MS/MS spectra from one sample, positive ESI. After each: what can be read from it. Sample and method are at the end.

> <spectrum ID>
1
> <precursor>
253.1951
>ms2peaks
55.0552: 5 "C4H7+ (loss of C15H18)" / 67.0551: 20 "C5H7+ (loss of C14H18)" / 69.0708: 4 "C5H9+ (loss of C14H16)" / 79.0551: 13 "C6H7+ (loss of C13H18)"
81.0707: 26 "C6H9+ (loss of C13H16)" / 91.0549: 13 "C7H7+ (loss of C12H18)" / 93.0706: 20 "C7H9+ (loss of C12H16)" / 95.0862: 17 "C7H11+ (loss of C12H14)"
98.9848: 36 / 105.0704: 24 "C8H9+ (loss of C11H16)" / 107.0861: 24 "C8H11+ (loss of C11H14)" / 109.1017: 19 "C8H13+ (loss of C11H12)"
117.0704: 7 "C9H9+ (loss of C10H16)" / 119.0860: 11 "C9H11+ (loss of C10H14)" / 121.1016: 9 "C9H13+ (loss of C10H12)" / 129.0702: 7 "C10H9+ (loss of C9H16)"
131.0858: 13 "C10H11+ (loss of C9H14)" / 133.1014: 23 "C10H13+ (loss of C9H12)" / 135.1168: 5 "C10H15+ (loss of C9H10)" / 142.0780: 10 "C11H10+•"
143.0856: 15 "C11H11+ (loss of C8H14)" / 145.1014: 22 "C11H13+ (loss of C8H12)" / 147.1171: 20 "C11H15+ (loss of C8H10)" / 155.0858: 4 "C12H11+ (loss of C7H14)"
157.1014: 59 "C12H13+ (loss of C7H12)" / 159.1170: 19 "C12H15+ (loss of C7H10)" / 161.1325: 4 "C12H17+ (loss of C7H8)" / 169.1014: 5 "C13H13+ (loss of C6H12)"
171.1171: 9 "C13H15+ (loss of C6H10)" / 173.1331: 6 "C13H17+ (loss of C6H8)" / 183.1173: 5 "C14H15+ (loss of C5H10)" / 185.1329: 4 "C14H17+ (loss of C5H8)"
197.1328: 9 "C15H17+ (loss of C4H8)" / 203.1798: 11 "C15H23+ (loss of C4H2)" / 211.1477: 4 "C16H19+ (loss of C3H6)" / 253.1953: 100 "C19H25+ (precursor)"
-> Likely formula C19H28O2 ([M+H-2H2O]+, ion C19H25+). CE 27.5.
Chance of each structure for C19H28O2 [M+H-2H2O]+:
CC12C=CCC1C1C(O)C=C3CC(O)CCC3(C)C1CC2 (in silico), p=0.07
CC12CCC(O)CC1=CC=C1C2CCC2(C)C(O)CCC12, p=0.06
CC12CCC=CC1=CC(O)C1C2CCC2(C)C(O)CCC12 (in silico), p=0.03
none of these, p=0.84

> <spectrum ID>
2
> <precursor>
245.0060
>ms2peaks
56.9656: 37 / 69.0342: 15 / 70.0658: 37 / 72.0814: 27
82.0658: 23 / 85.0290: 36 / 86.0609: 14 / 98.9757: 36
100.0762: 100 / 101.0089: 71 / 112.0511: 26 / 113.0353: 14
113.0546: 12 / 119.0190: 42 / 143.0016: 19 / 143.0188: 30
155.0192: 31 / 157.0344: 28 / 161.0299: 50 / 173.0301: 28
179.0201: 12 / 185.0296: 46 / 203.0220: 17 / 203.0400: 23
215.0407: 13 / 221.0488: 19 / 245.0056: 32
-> By mass alone: 113.0353 C4H5N2O2+, 112.0511 C4H6N3O+, 85.0290 C4H5O2+. CE 27.5.

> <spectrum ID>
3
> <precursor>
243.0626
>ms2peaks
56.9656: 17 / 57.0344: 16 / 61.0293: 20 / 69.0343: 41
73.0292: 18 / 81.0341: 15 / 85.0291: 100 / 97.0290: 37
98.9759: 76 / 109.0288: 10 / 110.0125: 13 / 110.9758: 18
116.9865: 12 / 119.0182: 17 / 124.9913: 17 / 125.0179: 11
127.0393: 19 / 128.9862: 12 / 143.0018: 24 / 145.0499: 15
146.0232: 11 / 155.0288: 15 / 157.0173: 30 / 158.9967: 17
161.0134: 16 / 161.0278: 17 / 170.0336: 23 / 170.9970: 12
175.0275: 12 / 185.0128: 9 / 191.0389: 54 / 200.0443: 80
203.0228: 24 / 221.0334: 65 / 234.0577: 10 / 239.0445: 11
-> By mass alone: 145.0499 C6H9O4+, 127.0393 C6H7O3+, 109.0288 C6H5O2+, 97.0290 C5H5O2+, 85.0291 C4H5O2+, 81.0341 C5H5O+. CE 27.5.

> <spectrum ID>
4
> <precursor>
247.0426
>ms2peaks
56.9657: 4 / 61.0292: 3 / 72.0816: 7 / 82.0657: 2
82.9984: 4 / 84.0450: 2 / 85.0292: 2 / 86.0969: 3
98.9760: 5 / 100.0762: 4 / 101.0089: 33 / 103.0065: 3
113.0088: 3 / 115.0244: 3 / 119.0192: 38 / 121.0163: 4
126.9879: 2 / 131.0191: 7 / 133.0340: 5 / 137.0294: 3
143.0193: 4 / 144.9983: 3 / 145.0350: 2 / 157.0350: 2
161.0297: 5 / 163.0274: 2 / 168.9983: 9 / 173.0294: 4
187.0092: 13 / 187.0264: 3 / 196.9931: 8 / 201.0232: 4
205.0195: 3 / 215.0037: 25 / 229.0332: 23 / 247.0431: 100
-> Likely formula C7H12O8 ([M+Na]+, ion C7H12NaO8+). CE 27.5.

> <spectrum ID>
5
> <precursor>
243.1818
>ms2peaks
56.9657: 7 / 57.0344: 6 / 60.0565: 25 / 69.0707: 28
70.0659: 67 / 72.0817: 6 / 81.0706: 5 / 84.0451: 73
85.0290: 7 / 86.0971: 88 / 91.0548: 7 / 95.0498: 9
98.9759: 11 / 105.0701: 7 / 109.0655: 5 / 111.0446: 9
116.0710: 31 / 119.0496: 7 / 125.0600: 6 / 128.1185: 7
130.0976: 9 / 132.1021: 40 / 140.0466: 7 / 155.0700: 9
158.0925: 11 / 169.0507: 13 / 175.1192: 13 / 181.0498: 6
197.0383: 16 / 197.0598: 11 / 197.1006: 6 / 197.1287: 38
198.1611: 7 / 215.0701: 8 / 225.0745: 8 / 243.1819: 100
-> Neutral losses: C5H8 to 175.1192. By mass alone: 158.0925 C6H12N3O2+, 132.1021 C6H14NO2+, 130.0976 C5H12N3O+, 128.1185 C6H14N3+, 116.0710 C5H10NO2+, 105.0701 C8H9+, 91.0548 C7H7+, 86.0971 C5H12N+, 84.0451 C4H6NO+. Possible markers: 86.0971 (leucine or isoleucine immonium), 84.0451 (glutamate or glutamine fragment). CE 27.5.

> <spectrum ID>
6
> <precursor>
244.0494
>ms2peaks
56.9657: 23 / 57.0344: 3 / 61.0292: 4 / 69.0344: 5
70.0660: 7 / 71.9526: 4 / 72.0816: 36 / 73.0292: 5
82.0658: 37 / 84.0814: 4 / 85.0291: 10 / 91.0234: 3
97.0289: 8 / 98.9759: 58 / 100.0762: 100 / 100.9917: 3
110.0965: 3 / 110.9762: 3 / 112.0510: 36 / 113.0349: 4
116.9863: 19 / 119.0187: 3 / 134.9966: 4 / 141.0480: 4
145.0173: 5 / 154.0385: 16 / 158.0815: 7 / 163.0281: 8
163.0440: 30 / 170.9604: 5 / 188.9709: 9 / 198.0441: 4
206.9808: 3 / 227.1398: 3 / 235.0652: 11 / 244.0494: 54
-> Tentative formulas, best first: C6H16NO5P2+ (47% of fragment height). By mass alone: 112.0510 C4H6N3O+, 100.0762 C5H10NO+, 97.0289 C5H5O2+, 85.0291 C4H5O2+, 82.0658 C5H8N+. CE 27.5.

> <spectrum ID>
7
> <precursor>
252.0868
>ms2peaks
70.0295: 1 / 79.0549: 1 / 81.0706: 2 / 87.0084: 3
91.0547: 2 / 93.0704: 1 / 94.0405: 1 / 103.0547: 6 "C8H7+ (loss of C4H7NO5)"
118.0654: 8 "C8H8N+ (loss of C4H6O5)" / 119.0357: 1 / 120.0810: 100 "C8H10N+ phenylalanine immonium" / 128.0496: 1
136.0618: 61 / 146.0600: 20 "C9H8NO+ (loss of C3H6O4)" / 166.0868: 1 / 188.0707: 20 "C11H10NO2+ (loss of CH2O2 + H2O)"
192.0658: 1 / 206.0812: 72 "C11H12NO3+ (loss of CH2O2)" / 234.0761: 3 / 234.1348: 10
252.0883: 1 "C12H14NO5+ (precursor)"
-> [M+H]+ of C12H13NO5, probably n-carboxyacetyl-d-phenylalanine, O=C(O)CC(=O)NC(Cc1ccccc1)C(=O)O. Class: Carboxylic acids and derivatives. CE 27.5.
Chance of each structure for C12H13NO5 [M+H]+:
n-carboxyacetyl-d-phenylalanine, O=C(O)CC(=O)NC(Cc1ccccc1)C(=O)O, p=0.73
none of these, p=0.27

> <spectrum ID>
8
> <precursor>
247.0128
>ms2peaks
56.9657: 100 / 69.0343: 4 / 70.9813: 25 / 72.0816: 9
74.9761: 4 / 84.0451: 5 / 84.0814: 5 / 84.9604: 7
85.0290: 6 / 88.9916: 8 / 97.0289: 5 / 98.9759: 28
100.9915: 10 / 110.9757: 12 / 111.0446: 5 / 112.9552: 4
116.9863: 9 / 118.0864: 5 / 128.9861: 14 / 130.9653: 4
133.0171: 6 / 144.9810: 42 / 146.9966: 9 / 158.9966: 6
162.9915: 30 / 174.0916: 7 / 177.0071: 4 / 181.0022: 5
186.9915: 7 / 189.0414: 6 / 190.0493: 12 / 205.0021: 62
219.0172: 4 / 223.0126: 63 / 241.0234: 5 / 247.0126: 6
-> Reads as calcium adduct ion (CaC7H11O7+). CE 27.5.

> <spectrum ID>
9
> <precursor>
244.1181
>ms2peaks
55.0551: 2 / 59.0196: 1 / 60.0454: 9 "C2H6NO+ (loss of C9H12O4)" / 69.0707: 82 "C5H9+ (loss of C6H9NO5)"
70.0296: 6 "C3H4NO+ (loss of C8H14O4)" / 81.0049: 1 / 88.0400: 52 "C3H6NO2+ (loss of C8H12O3)" / 96.0813: 2
97.0654: 3 / 102.0555: 98 "C4H8NO2+ (loss of C7H10O3)" / 106.9635: 1 / 114.0920: 1
116.1072: 3 / 124.0759: 5 "C7H10NO+ (loss of C4H8O4)" / 130.0500: 3 / 142.0860: 2
148.0606: 100 "C5H10NO4+ (loss of C6H8O)" / 149.0609: 1 / 166.0867: 13 "C9H12NO2+ (loss of C2H6O3)" / 184.0967: 5 "C9H14NO3+ (loss of C2H4O2)"
198.1128: 17 "C10H16NO3+ (loss of CH2O2)" / 212.0920: 3 / 226.1091: 5 / 226.1442: 4
244.1184: 75 "C11H18NO5+ (precursor)"
-> Likely formula C11H17NO5 ([M+H]+, ion C11H18NO5+). Class: Carboxylic acids and derivatives. CE 27.5.

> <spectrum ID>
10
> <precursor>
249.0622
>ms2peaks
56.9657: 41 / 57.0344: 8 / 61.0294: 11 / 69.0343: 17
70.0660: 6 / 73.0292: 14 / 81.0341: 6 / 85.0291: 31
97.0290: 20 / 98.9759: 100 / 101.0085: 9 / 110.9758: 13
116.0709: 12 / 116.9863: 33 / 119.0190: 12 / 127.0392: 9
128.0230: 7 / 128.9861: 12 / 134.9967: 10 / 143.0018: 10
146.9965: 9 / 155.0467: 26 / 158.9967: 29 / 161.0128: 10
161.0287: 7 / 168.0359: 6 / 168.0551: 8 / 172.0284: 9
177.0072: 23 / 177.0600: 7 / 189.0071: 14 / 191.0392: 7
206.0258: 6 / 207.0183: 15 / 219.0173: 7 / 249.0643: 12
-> Reads as calcium adduct ion (CaC6H18O6Na+). CE 27.5.

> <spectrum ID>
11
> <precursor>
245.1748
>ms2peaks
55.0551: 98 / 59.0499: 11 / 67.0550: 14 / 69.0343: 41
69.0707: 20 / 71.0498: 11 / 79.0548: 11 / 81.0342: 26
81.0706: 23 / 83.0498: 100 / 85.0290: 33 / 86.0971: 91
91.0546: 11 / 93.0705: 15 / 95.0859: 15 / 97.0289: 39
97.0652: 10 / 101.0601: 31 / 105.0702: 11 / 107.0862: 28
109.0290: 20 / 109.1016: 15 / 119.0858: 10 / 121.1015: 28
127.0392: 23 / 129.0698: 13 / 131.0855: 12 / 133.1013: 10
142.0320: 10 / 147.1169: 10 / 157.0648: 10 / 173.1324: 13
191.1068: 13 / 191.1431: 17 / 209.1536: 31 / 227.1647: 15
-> Neutral losses: H2O to 227.1647, 2 H2O to 209.1536, 3 H2O to 191.1431. By mass alone: 109.1016 C8H13+, 101.0601 C5H9O2+, 97.0652 C6H9O+, 95.0859 C7H11+, 86.0971 C5H12N+, 85.0290 C4H5O2+, 83.0498 C5H7O+, 81.0706 C6H9+, 71.0498 C4H7O+. Possible markers: 86.0971 (leucine or isoleucine immonium). CE 27.5.

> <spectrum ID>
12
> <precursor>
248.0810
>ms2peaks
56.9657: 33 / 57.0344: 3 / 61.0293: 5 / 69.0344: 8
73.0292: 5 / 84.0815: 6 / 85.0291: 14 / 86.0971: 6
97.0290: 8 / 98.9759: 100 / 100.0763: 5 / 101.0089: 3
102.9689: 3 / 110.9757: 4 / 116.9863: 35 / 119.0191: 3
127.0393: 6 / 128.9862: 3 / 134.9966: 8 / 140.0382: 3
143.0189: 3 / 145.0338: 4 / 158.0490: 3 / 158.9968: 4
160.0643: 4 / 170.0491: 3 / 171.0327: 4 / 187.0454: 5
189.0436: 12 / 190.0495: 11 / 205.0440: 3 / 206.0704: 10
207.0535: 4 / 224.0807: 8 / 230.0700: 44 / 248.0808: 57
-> Reads as calcium adduct ion (CaC8H18NO5+). CE 27.5.

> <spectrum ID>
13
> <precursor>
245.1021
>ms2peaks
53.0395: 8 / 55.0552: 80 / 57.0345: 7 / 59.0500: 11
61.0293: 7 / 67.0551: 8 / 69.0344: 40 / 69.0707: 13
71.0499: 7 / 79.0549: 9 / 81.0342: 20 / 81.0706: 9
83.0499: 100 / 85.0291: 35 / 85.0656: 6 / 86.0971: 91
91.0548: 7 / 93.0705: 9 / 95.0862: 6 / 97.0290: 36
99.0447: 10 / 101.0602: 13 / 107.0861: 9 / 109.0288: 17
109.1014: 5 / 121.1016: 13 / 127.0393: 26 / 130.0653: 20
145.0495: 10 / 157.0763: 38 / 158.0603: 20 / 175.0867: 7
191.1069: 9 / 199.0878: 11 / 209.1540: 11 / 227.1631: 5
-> Neutral losses: C6H10O5 to 83.0499, C6H8O6 to 69.0707. By mass alone: 157.0763 C10H9N2+, 130.0653 C9H8N+, 127.0393 C6H7O3+, 109.1014 C8H13+, 109.0288 C6H5O2+, 107.0861 C8H11+, 101.0602 C5H9O2+, 99.0447 C5H7O2+, 97.0290 C5H5O2+, 95.0862 C7H11+, 93.0705 C7H9+, 91.0548 C7H7+, 86.0971 C5H12N+, 85.0291 C4H5O2+, 83.0499 C5H7O+, 81.0706 C6H9+, 81.0342 C5H5O+, 79.0549 C6H7+. Possible markers: 130.0653 (indole methylene), 86.0971 (leucine or isoleucine immonium). CE 27.5.

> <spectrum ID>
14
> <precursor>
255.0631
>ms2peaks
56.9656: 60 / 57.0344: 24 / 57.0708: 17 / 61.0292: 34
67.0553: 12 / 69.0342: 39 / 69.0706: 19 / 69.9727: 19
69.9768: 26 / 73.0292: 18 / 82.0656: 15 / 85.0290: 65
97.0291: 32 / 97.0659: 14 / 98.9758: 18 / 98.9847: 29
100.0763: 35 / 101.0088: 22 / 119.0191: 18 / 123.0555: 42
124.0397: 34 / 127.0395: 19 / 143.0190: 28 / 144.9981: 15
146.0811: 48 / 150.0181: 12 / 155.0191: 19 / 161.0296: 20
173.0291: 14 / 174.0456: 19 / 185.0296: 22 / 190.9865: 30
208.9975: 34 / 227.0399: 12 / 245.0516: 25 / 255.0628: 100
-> By mass alone: 146.0811 C6H12NO3+, 127.0395 C6H7O3+, 124.0397 C6H6NO2+, 123.0555 C6H7N2O+, 100.0763 C5H10NO+, 97.0291 C5H5O2+, 85.0290 C4H5O2+, 82.0656 C5H8N+, 69.0706 C5H9+, 69.0342 C4H5O+. CE 27.5.

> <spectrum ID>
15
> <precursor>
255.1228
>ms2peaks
55.0551: 9 "C4H7+" / 67.0551: 11 "C5H7+ (loss of C8H12O5)" / 69.0343: 23 "C4H5O+ (loss of C9H14O4)" / 69.0708: 6 "C5H9+ (loss of C8H10O5)"
71.0136: 73 "C3H3O2+ (loss of C10H16O3)" / 79.0550: 9 "C6H7+ (loss of C7H12O5)" / 81.0707: 16 "C6H9+ (loss of C7H10O5)" / 83.0499: 15 "C5H7O+ (loss of C8H12O4)"
89.0240: 59 "C3H5O3+ (loss of C10H14O2)" / 91.0546: 5 "C7H7+ (loss of C6H12O5)" / 93.0704: 15 "C7H9+ (loss of C6H10O5)" / 95.0500: 5 "C6H7O+ (loss of C7H12O4)"
95.0861: 19 "C7H11+ (loss of C6H8O5)" / 97.0654: 8 "C6H9O+ (loss of C7H10O4)" / 98.9759: 5 / 98.9846: 9
99.0082: 13 "C4H3O3+ (loss of C9H16O2)" / 105.0703: 11 "C8H9+ (loss of C5H10O5)" / 107.0861: 7 "C8H11+ (loss of C5H8O5)" / 109.0288: 11 "C6H5O2+ (loss of C7H14O3)"
109.0653: 6 "C7H9O+ (loss of C6H10O4)" / 111.0810: 5 "C7H11O+ (loss of C6H8O4)" / 119.0858: 7 "C9H11+ (loss of C4H8O5)" / 121.1015: 46 "C9H13+ (loss of C4H6O5)"
123.0807: 5 "C8H11O+ (loss of C5H8O4)" / 133.1011: 5 "C10H13+ (loss of C3H6O5)" / 139.1118: 100 "C9H15O+ (loss of C4H4O4)" / 153.0547: 17 "C8H9O3+ (loss of C5H10O2)"
159.1170: 5 "C12H15+ (loss of CH4O5)" / 177.1277: 5 "C12H17O+ (loss of CH2O4)" / 181.0493: 5 "C9H9O4+ (loss of C4H10O)" / 199.0602: 21 "C9H11O5+ (loss of C4H8)"
237.1129: 5 "C13H17O4+ (loss of H2O)" / 237.1485: 10 / 238.1445: 5 / 255.1231: 32 "C13H19O5+ (precursor)"
-> Likely formula C13H18O5 ([M+H]+, ion C13H19O5+). CE 27.5.

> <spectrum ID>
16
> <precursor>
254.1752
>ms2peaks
55.0551: 1 / 67.0551: 1 / 69.0707: 1 / 79.0549: 2
81.0707: 3 / 88.0400: 1 / 91.0547: 1 / 93.0706: 4 "C7H9+ (loss of C7H15NO3)"
95.0860: 2 / 98.9758: 2 / 98.9848: 1 / 107.0857: 3
108.0813: 3 / 119.0858: 1 / 122.0968: 4 "C8H12N+ (loss of C6H12O3)" / 135.1171: 3
136.1122: 2 / 138.0551: 1 / 142.0864: 1 / 150.1277: 3
151.1354: 3 / 158.9965: 1 / 164.1435: 7 "C11H18N+ (loss of C3H6O3)" / 166.0864: 2
168.1023: 1 / 180.1017: 3 / 181.1099: 1 / 208.1324: 2
209.1074: 1 / 210.1489: 100 "C12H20NO2+ (loss of C2H4O)" / 212.1647: 5 "C12H22NO2+ (loss of C2H2O)" / 213.0780: 1
254.1752: 54 "C14H24NO3+ (precursor)"
-> Tentative composition C14H24NO3+. CE 27.5.

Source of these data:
Study organism: Melia azedarach
Instrument: Q Exactive
Study: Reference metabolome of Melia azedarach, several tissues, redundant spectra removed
